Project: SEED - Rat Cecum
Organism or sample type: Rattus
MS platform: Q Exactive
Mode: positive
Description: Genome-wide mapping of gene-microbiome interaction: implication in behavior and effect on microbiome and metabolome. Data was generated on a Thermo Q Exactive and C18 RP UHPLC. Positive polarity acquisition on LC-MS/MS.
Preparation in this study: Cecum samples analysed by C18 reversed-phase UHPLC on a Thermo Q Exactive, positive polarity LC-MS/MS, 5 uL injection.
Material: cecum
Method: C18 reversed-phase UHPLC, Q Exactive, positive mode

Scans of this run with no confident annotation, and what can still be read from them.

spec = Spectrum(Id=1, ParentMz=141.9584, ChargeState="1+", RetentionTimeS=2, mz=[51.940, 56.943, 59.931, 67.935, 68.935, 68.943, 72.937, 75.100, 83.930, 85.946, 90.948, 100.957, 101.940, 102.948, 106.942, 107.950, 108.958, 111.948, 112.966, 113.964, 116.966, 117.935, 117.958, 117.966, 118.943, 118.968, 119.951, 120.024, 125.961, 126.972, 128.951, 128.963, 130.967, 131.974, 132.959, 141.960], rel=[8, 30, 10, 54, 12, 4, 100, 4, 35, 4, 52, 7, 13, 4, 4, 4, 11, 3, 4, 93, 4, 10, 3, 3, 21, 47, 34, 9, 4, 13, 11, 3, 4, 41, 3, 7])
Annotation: Likely inorganic or metal-containing ion. Confidence 0.80.

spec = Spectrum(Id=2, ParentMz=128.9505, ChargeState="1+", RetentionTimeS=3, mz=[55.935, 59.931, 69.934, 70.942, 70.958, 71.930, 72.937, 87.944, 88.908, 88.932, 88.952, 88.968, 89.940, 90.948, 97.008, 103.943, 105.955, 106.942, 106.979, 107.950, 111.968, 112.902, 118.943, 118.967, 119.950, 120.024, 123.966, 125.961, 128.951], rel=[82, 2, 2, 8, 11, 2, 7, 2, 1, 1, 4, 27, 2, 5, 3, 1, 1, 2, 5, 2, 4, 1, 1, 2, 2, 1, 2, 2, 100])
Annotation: Likely inorganic or metal-containing ion. Confidence 0.80.

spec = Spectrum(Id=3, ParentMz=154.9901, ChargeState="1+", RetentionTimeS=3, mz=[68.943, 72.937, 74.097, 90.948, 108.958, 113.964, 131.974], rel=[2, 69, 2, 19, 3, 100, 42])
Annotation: Likely inorganic or metal-containing ion. Confidence 0.80.

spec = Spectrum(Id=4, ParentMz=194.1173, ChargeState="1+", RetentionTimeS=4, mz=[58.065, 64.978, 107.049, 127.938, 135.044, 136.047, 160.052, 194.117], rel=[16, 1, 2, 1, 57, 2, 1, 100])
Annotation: Tentatively (4-carboxyphenyl)methyl-trimethylazanium, C[N+](C)(C)Cc1ccc(C(=O)O)cc1 (C11H16NO2, [M]+). Confidence 0.58.
Ranked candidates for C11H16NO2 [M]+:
(4-carboxyphenyl)methyl-trimethylazanium, C[N+](C)(C)Cc1ccc(C(=O)O)cc1 0.58
(3-carboxyphenyl)methyl-trimethylazanium, C[N+](C)(C)Cc1cccc(C(=O)O)c1 0.06
not listed 0.36
Assigned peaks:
194.117 C11H16NO2+ (precursor)
135.044 C8H7O2+
107.049 C7H7O+
58.065 C3H8N+

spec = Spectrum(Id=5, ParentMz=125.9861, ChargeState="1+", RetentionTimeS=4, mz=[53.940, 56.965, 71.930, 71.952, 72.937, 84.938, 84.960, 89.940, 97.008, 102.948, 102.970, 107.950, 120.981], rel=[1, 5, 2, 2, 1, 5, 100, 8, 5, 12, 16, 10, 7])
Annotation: Likely inorganic or metal-containing ion. Confidence 0.80.

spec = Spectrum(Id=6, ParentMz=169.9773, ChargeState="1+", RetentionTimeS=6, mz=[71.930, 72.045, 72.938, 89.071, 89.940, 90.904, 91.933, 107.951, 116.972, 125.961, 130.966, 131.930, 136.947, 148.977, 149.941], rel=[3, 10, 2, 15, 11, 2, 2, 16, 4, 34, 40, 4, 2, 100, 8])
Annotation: Likely inorganic or metal-containing ion. Confidence 0.80.

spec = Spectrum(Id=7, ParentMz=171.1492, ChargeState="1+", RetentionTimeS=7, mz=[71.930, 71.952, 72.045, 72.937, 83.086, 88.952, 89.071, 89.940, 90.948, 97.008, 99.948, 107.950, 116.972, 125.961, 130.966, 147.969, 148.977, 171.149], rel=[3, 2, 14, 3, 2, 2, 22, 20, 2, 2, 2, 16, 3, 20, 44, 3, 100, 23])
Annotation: Ion formula probably C9H19N2O+. Some main peaks are unassigned, so the spectrum may be mixed.

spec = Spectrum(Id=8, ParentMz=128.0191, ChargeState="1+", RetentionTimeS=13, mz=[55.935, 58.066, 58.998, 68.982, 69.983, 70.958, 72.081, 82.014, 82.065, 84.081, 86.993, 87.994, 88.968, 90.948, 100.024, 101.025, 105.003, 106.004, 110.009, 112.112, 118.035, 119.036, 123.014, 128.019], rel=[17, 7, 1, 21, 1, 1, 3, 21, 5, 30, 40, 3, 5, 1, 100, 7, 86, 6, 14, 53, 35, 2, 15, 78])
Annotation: Likely magnesium adduct ion: MgC3H6NO3+. Confidence 0.86.

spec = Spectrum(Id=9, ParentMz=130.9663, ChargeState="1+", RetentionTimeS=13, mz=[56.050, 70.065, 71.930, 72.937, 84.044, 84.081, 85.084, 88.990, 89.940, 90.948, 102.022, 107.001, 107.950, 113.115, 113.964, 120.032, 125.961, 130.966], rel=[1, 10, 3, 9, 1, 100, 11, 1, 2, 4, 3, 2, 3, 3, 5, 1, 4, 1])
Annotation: Likely iron adduct ion: FeC2H5NO2+. A better scan would help confirm this. Confidence 0.95.

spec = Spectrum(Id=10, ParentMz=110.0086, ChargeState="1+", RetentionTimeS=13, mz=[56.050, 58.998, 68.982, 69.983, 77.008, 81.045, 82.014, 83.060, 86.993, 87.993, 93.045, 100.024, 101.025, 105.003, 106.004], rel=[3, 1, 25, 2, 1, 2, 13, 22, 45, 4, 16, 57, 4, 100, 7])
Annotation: Likely magnesium adduct ion: MgC3H4NO2+. Confidence 0.96.

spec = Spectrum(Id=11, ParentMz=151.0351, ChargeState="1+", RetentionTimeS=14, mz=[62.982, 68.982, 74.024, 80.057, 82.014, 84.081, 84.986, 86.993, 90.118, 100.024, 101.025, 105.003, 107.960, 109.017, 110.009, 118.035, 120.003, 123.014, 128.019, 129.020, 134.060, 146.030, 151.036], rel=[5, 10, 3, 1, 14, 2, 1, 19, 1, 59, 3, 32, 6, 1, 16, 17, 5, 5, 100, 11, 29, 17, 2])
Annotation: Likely magnesium adduct ion: MgC5H7N2O2+. Confidence 0.65.

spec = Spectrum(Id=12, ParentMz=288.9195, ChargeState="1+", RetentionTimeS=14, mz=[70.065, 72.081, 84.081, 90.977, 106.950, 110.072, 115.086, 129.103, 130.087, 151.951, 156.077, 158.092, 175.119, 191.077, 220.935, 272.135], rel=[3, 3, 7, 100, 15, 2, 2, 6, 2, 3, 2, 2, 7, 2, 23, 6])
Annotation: Likely inorganic or metal-containing ion. Confidence 0.80.

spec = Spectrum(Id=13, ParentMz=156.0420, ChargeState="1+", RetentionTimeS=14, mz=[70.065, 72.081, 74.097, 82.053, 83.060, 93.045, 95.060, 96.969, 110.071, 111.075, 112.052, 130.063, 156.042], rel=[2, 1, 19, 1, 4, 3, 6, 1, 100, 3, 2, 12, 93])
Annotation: Likely inorganic or metal-containing ion. A better scan would help confirm this. Confidence 0.78.

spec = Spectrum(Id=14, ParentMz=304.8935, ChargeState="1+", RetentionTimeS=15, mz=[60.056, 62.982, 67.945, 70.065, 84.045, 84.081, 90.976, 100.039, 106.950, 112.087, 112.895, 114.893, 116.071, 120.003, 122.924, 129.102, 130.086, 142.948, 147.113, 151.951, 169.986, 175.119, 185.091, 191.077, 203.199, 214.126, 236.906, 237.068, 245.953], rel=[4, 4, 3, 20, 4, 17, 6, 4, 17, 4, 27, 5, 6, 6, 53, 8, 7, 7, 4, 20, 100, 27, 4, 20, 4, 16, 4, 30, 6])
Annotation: Likely inorganic or metal-containing ion. Confidence 0.80.

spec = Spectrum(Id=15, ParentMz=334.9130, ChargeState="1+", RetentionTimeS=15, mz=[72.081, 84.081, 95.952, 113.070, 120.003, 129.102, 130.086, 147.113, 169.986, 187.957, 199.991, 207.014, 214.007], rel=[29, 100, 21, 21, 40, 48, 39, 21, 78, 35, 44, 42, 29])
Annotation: Fragments with one fitting formula: 130.086 C6H12NO2+, 129.102 C6H13N2O+, 84.081 C5H10N+, 72.081 C4H10N+. No confident formula. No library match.

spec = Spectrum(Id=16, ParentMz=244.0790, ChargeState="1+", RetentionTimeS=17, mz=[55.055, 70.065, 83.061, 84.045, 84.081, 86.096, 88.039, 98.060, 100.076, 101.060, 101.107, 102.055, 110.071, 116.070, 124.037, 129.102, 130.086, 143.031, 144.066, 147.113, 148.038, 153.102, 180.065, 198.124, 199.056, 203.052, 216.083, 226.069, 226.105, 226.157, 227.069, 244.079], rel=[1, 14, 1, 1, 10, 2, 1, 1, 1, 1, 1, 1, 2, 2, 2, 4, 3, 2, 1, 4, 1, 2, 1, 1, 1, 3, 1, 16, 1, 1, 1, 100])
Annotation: [M+Na]+ of C8H15NO6; a weak lead is N-acetylglucosamine, CC(=O)NC1C(O)OC(CO)C(O)C1O or something close to it. Confidence 0.54.
Ranked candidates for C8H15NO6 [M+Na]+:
N-acetylglucosamine, CC(=O)NC1C(O)OC(CO)C(O)C1O 0.34
N-Acetyl-D-Mannosamine, CC(=O)NC(C=O)C(O)C(O)C(O)CO 0.19
not listed 0.47
Assigned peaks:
244.079 C8H15NNaO6+ (precursor)
226.069 C8H13NNaO5+
203.052 C6H12NaO6+
144.066 C6H10NO3+
143.031 C4H8NaO4+
130.086 C6H12NO2+
124.037 C4H7NNaO2+
116.070 C5H10NO2+
102.055 C4H8NO2+
101.060 C5H9O2+
100.076 C5H10NO+
88.039 C3H6NO2+
86.096 C5H12N+
84.081 C5H10N+
84.045 C4H6NO+
70.065 C4H8N+
